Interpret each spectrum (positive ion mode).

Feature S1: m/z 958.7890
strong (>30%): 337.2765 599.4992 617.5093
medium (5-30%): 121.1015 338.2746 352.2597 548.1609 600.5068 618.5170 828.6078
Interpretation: Best ion formula, uncertain: C62H104NO6+. A better scan would help confirm this. It comes off at 7.5 min.

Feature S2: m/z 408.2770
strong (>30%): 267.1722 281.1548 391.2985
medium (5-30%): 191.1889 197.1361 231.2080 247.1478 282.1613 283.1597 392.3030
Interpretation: Not annotated. It comes off at 7.5 min.

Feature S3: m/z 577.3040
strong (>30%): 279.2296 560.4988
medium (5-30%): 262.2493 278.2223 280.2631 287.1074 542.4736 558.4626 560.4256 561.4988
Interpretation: Unassigned. It comes off at 7.5 min.

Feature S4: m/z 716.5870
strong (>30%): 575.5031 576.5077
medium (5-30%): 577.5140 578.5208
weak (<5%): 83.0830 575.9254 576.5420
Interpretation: Best ion formula, uncertain: C44H78NO6+. A better scan would help confirm this. It comes off at 7.5 min.
Fragment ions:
  575.5031: C37H67O4+

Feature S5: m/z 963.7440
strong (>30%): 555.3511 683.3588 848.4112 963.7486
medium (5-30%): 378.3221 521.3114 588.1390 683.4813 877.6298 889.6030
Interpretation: Best ion formula, uncertain: C62H100NaO6+. This ion alone may not settle the call. It comes off at 7.5 min.

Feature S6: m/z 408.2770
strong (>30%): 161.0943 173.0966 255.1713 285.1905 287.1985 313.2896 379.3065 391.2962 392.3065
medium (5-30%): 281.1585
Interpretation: No annotation. It comes off at 7.5 min.

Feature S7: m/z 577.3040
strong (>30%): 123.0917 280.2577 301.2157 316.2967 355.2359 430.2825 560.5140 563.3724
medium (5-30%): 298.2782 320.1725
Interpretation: Small ions: 123.0917 C7H11N2+. It comes off at 7.5 min.

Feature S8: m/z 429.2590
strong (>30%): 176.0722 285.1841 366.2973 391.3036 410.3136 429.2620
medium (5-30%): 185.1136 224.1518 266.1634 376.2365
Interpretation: Unknown. It comes off at 7.5 min.

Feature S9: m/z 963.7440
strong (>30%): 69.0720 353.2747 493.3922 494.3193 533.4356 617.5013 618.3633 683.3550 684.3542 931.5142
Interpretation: Best ion formula, uncertain: C62H100NaO6+. It comes off at 7.5 min.

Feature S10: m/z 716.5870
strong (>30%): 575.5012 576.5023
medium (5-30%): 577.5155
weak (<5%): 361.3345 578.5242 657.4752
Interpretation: Best ion formula, uncertain: C44H78NO6+. A better scan would help confirm this. It comes off at 7.5 min.

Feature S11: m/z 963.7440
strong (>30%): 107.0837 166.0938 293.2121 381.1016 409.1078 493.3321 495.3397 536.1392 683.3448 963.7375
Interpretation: Best ion formula, uncertain: C62H100NaO6+. This ion alone may not settle the call. It comes off at 7.5 min.

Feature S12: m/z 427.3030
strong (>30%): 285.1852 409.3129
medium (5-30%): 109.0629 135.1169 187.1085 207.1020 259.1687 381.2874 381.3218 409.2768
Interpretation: Small ions: 135.1169 C10H15+. It comes off at 7.5 min.

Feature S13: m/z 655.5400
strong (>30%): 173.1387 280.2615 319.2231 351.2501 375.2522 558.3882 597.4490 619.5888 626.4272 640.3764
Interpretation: Reads as inorganic or metal-containing ion. A better scan would help confirm this. It comes off at 7.5 min.

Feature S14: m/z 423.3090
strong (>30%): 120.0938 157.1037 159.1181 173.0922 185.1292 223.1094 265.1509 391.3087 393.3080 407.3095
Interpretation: Small ions: 173.0922 C7H13N2O3+. It comes off at 7.5 min.

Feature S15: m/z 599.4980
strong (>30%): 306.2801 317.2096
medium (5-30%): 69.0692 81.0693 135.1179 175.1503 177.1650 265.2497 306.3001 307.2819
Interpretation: Small ions: 135.1179 C10H15+, 81.0693 C6H9+. It comes off at 7.5 min.

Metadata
Sample origin: Lecanicillium psalliotae
Acquired on: Xevo TQ MS
Medium: brown rice
Strain: H35
Dataset: L psaliote H35 pure compared on three substrates
Repository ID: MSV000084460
